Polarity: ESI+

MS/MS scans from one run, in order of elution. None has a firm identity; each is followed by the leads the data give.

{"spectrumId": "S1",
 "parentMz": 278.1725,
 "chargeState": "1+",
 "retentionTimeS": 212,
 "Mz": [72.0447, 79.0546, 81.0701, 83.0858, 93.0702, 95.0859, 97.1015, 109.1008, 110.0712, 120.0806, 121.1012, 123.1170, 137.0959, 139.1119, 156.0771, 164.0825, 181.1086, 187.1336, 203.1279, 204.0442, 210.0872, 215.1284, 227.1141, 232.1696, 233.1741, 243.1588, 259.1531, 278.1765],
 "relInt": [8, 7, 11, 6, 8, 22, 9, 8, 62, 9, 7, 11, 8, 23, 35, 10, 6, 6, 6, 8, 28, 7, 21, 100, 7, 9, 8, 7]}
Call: Low-mass fragments fit 139.1119 C9H15O+, 123.1170 C9H15+, 121.1012 C9H13+, 109.1008 C8H13+, 97.1015 C7H13+, 95.0859 C7H11+, 93.0702 C7H9+, 83.0858 C6H11+, 81.0701 C6H9+, 79.0546 C6H7+, 72.0447 C3H6NO+. No confident formula. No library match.

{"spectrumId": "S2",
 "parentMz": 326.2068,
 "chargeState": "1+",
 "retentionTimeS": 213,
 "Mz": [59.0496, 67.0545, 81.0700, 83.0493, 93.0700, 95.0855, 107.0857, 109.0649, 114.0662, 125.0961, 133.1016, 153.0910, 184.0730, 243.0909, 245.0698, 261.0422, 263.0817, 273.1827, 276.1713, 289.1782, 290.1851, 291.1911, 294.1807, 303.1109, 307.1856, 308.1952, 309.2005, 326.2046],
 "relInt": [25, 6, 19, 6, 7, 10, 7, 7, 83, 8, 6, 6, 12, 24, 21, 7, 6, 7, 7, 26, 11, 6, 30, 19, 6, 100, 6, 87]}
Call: Losses from the precursor: CH4O to 294.1807, 2 H2O to 290.1851. Low-mass fragments fit 133.1016 C10H13+, 114.0662 C4H8N3O+, 107.0857 C8H11+, 95.0855 C7H11+, 93.0700 C7H9+, 83.0493 C5H7O+, 81.0700 C6H9+, 67.0545 C5H7+, 59.0496 C3H7O+. No confident formula. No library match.

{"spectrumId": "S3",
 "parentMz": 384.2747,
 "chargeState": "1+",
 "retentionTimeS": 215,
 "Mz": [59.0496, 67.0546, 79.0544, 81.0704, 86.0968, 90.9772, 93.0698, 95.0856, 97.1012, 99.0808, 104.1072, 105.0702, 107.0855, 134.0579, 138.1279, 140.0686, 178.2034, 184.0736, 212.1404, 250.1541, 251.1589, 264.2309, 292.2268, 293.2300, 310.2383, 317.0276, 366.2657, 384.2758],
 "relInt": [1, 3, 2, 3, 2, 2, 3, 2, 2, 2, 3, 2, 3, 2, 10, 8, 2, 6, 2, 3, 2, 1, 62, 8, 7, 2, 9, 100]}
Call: Best ion formula, uncertain: C21H38NO5+. This spectrum alone may not be enough to confirm it.
Peaks: m/z 384.2758 C21H38NO5+ precursor; m/z 366.2657 C21H36NO4+ loss of H2O; m/z 310.2383 C18H32NO3+ loss of C3H6O2; m/z 292.2268 C18H30NO2+ loss of C3H8O3; m/z 184.0736 C9H12O4+•; m/z 107.0855 C8H11+; m/z 93.0698 C7H9+; m/z 81.0704 C6H9+; m/z 67.0546 C5H7+

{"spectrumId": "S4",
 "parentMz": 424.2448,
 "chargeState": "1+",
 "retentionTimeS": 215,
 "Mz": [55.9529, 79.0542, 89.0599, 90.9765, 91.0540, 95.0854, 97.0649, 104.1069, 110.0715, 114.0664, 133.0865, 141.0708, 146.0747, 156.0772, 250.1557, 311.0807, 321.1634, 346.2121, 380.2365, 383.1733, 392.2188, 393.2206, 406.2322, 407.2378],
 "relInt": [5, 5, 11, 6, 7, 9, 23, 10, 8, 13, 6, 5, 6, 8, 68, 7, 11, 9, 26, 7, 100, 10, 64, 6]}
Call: Losses from the precursor: CH4O to 392.2188. Low-mass fragments fit 141.0708 C11H9+, 133.0865 C6H13O3+, 104.1069 C5H14NO+, 97.0649 C6H9O+, 95.0854 C7H11+, 91.0540 C7H7+, 89.0599 C4H9O2+, 79.0542 C6H7+. Candidate ion formulas, none certain: C21H34N3O6+ 0.28. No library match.

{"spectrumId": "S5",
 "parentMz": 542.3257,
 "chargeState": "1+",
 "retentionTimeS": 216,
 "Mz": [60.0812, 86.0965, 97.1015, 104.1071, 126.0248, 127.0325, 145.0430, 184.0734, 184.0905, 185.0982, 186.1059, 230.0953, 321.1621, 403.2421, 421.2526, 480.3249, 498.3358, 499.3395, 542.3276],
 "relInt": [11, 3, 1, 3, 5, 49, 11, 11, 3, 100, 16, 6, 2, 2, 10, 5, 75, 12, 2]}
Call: Losses from the precursor: CO2 to 498.3358. Low-mass fragments fit 60.0812 C3H10N+. No confident formula. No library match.

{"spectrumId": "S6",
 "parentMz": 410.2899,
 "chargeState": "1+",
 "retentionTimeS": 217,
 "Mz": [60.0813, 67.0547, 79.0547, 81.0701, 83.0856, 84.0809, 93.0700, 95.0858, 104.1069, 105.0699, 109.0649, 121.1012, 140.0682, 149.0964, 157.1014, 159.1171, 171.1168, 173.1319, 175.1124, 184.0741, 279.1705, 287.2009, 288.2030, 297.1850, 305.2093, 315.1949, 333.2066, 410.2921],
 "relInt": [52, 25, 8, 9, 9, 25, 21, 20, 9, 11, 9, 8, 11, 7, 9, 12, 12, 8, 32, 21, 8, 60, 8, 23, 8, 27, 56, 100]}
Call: Candidate ion formulas, none certain: C23H40NO5+ 0.77. If C23H40NO5+: fragment formulas: 333.2066 C20H29O4+, 315.1949 C20H27O3+, 297.1850 C20H25O2+, 175.1124 C12H15O+, 173.1319 C13H17+, 171.1168 C13H15+, 159.1171 C12H15+, 157.1014 C12H13+, 149.0964 C10H13O+, 121.1012 C9H13+, 109.0649 C7H9O+, 105.0699 C8H9+, 104.1069 C5H14NO+, 95.0858 C7H11+, 93.0700 C7H9+, 84.0809 C5H10N+, 83.0856 C6H11+, 81.0701 C6H9+, 79.0547 C6H7+, 67.0547 C5H7+, 60.0813 C3H10N+. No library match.

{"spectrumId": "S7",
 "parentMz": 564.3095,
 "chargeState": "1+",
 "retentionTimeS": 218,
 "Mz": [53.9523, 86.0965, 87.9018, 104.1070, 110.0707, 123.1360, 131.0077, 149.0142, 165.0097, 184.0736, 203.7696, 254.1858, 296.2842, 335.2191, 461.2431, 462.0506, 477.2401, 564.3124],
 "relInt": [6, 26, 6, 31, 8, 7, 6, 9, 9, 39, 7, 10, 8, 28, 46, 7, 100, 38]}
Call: Low-mass fragments fit 110.0707 C5H8N3+, 104.1070 C5H14NO+, 86.0965 C5H12N+. No confident formula. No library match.

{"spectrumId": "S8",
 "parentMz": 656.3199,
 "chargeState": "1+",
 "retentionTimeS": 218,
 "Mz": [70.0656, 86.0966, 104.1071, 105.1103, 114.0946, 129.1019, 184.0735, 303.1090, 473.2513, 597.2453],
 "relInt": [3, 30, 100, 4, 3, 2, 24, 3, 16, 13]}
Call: Best ion formula, uncertain: C30H52NNaO11P+.
Peaks: m/z 597.2453 C27H43NaO11P+ loss of C3H9N; m/z 104.1071 C5H14NO+; m/z 86.0966 C5H12N+

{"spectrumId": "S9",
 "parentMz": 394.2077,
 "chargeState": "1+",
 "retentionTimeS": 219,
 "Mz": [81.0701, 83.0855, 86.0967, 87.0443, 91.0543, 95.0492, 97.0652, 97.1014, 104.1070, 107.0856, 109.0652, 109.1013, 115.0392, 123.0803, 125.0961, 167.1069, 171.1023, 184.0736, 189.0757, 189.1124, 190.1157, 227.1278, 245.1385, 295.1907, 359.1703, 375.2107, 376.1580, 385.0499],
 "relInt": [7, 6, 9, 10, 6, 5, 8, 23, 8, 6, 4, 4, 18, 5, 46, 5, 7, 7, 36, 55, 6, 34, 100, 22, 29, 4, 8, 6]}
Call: Best ion formula, uncertain: C17H32NO9+.
Peaks: m/z 359.1703 C17H27O8+ loss of H2O + NH3; m/z 245.1385 C12H21O5+; m/z 227.1278 C12H19O4+; m/z 189.1124 C9H17O4+; m/z 189.0757 C8H13O5+; m/z 171.1023 C9H15O3+; m/z 167.1069 C10H15O2+; m/z 125.0961 C8H13O+; m/z 123.0803 C8H11O+; m/z 115.0392 C5H7O3+; m/z 109.1013 C8H13+; m/z 109.0652 C7H9O+; m/z 107.0856 C8H11+; m/z 97.1014 C7H13+; m/z 97.0652 C6H9O+; m/z 95.0492 C6H7O+; m/z 91.0543 C7H7+; m/z 87.0443 C4H7O2+; m/z 83.0855 C6H11+; m/z 81.0701 C6H9+

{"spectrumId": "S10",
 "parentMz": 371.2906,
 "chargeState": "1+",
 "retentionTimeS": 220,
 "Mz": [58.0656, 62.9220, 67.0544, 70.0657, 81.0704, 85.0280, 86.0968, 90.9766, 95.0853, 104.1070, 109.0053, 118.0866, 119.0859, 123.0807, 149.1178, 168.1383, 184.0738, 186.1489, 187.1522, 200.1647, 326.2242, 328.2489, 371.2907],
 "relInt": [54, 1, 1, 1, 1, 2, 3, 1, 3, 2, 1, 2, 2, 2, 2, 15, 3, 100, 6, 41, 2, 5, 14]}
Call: Best ion formula, uncertain: C20H39N2O4+.
Peaks: m/z 371.2907 C20H39N2O4+ precursor; m/z 328.2489 C18H34NO4+ loss of C2H5N; m/z 200.1647 C11H22NO2+; m/z 186.1489 C10H20NO2+; m/z 168.1383 C10H18NO+; m/z 58.0656 C3H8N+

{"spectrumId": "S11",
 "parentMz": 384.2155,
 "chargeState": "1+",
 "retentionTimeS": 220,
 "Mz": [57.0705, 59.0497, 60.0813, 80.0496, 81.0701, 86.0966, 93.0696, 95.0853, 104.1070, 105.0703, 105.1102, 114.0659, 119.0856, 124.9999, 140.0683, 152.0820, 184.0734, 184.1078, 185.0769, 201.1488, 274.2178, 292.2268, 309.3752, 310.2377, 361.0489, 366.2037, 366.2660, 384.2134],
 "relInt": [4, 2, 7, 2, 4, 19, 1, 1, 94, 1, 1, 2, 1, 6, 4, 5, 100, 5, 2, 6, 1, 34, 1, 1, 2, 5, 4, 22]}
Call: A weak lead: LPC 8:0, C16H34NO7P, [M+H]+.
Peaks: m/z 384.2134 C16H35NO7P+ precursor; m/z 366.2037 C16H33NO6P+ loss of H2O; m/z 201.1488 C11H21O3+; m/z 184.0734 C5H15NO4P+; m/z 124.9999 C2H6O4P+; m/z 104.1070 C5H14NO+; m/z 86.0966 C5H12N+; m/z 81.0701 C6H9+; m/z 60.0813 C3H10N+; m/z 57.0705 C4H9+

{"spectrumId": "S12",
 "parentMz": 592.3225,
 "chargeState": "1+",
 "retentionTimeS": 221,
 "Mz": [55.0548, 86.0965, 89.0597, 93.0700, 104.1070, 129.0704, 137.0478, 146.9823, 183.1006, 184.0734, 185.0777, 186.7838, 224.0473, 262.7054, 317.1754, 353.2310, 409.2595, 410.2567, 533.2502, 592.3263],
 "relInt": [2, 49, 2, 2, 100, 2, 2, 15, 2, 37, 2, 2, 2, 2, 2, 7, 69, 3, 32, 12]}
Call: A weak lead: LPC 18:1;O3, C26H52NO10P, [M+Na]+.
Peaks: m/z 592.3263 C26H52NNaO10P+ precursor; m/z 533.2502 C23H43NaO10P+ loss of C3H9N; m/z 409.2595 C23H37O6+; m/z 146.9823 C2H5NaO4P+; m/z 104.1070 C5H14NO+; m/z 86.0965 C5H12N+

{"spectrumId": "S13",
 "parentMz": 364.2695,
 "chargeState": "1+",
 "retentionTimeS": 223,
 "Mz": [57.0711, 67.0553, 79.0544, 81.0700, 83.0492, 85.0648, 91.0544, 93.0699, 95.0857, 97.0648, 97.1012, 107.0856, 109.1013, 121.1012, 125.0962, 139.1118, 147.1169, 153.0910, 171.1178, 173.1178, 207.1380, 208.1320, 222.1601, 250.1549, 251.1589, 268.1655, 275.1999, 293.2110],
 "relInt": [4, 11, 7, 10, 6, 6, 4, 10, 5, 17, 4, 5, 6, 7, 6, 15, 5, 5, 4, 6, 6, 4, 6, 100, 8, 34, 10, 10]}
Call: Best ion formula, uncertain: C18H38NO6+. This spectrum alone may not be enough to confirm it.

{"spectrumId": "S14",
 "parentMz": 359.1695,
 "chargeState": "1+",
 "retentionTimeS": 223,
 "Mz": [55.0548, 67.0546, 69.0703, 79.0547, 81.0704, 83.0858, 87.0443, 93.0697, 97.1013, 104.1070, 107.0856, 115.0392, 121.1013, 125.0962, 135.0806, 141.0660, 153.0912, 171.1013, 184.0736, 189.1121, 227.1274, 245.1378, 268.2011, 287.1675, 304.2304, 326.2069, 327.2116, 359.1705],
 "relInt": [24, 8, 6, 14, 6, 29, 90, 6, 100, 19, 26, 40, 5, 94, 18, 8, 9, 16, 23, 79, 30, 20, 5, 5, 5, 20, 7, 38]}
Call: Best ion formula, uncertain: C17H27O8+.
Peaks: m/z 359.1705 C17H27O8+ precursor; m/z 245.1378 C12H21O5+; m/z 227.1274 C12H19O4+; m/z 189.1121 C9H17O4+; m/z 184.0736 C9H12O4+•; m/z 171.1013 C9H15O3+; m/z 153.0912 C9H13O2+; m/z 135.0806 C9H11O+; m/z 125.0962 C8H13O+; m/z 121.1013 C9H13+; m/z 115.0392 C5H7O3+; m/z 107.0856 C8H11+; m/z 97.1013 C7H13+; m/z 93.0697 C7H9+; m/z 87.0443 C4H7O2+; m/z 83.0858 C6H11+; m/z 81.0704 C6H9+; m/z 79.0547 C6H7+; m/z 69.0703 C5H9+; m/z 67.0546 C5H7+; m/z 55.0548 C4H7+

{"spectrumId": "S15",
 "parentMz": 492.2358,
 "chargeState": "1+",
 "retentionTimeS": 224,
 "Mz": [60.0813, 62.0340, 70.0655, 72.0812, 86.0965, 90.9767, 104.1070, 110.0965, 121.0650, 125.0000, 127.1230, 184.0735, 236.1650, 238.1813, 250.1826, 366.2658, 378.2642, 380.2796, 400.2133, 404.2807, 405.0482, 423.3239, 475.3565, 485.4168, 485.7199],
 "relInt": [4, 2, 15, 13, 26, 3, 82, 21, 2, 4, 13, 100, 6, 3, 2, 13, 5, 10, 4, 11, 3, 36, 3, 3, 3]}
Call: Low-mass fragments fit 127.1230 C7H15N2+, 110.0965 C7H12N+, 104.1070 C5H14NO+, 86.0965 C5H12N+, 72.0812 C4H10N+, 70.0655 C4H8N+. No confident formula. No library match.

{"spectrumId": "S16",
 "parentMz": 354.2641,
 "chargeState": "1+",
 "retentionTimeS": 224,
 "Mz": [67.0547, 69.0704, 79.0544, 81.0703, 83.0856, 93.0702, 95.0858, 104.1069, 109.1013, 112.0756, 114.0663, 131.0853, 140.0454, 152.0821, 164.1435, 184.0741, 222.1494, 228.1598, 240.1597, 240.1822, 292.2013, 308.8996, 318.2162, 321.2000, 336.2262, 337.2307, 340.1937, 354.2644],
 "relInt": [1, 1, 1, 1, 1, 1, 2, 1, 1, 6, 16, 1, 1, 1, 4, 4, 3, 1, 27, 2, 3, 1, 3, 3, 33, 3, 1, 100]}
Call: Best ion formula, uncertain: C20H36NO4+.

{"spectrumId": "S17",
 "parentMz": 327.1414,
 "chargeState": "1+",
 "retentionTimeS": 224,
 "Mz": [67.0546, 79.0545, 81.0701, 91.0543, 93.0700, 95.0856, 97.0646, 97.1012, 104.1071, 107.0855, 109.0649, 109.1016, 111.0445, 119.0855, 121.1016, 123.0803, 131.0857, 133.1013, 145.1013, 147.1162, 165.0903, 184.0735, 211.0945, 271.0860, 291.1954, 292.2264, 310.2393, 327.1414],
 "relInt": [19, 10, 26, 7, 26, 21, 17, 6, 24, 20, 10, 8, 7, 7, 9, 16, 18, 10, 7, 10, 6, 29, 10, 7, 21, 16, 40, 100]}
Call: Low-mass fragments fit 147.1162 C11H15+, 145.1013 C11H13+, 133.1013 C10H13+, 131.0857 C10H11+, 121.1016 C9H13+, 119.0855 C9H11+, 111.0445 C6H7O2+, 109.1016 C8H13+, 109.0649 C7H9O+, 107.0855 C8H11+, 104.1071 C5H14NO+, 97.1012 C7H13+, 95.0856 C7H11+, 93.0700 C7H9+, 91.0543 C7H7+, 81.0701 C6H9+, 79.0545 C6H7+, 67.0546 C5H7+. No confident formula. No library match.

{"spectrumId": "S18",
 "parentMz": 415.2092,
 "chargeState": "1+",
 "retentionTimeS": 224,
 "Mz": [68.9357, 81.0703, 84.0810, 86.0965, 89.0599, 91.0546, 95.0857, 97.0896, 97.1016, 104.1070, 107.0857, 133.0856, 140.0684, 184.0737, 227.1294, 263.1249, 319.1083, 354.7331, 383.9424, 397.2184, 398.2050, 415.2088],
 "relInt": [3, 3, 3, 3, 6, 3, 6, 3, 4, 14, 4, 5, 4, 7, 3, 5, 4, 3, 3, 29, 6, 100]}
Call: Low-mass fragments fit 107.0857 C8H11+, 104.1070 C5H14NO+, 97.1016 C7H13+, 95.0857 C7H11+, 91.0546 C7H7+, 89.0599 C4H9O2+, 86.0965 C5H12N+, 84.0810 C5H10N+, 81.0703 C6H9+. No confident formula. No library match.

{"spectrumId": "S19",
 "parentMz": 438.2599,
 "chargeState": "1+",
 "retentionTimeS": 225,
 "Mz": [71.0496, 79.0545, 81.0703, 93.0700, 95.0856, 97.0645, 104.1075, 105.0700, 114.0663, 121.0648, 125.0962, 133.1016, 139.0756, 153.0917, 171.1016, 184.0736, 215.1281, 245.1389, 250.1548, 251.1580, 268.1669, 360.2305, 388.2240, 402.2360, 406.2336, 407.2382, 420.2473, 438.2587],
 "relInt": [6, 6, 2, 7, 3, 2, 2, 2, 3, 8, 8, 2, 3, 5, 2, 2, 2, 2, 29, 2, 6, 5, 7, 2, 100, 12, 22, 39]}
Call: Best ion formula, uncertain: C22H36N3O6+.
Peaks: m/z 438.2587 C22H36N3O6+ precursor; m/z 420.2473 C22H34N3O5+ loss of H2O; m/z 406.2336 C21H32N3O5+ loss of CH4O; m/z 388.2240 C21H30N3O4+ loss of CH6O2; m/z 250.1548 C13H20N3O2+; m/z 153.0917 C9H13O2+; m/z 125.0962 C8H13O+; m/z 121.0648 C8H9O+; m/z 93.0700 C7H9+; m/z 79.0545 C6H7+; m/z 71.0496 C4H7O+
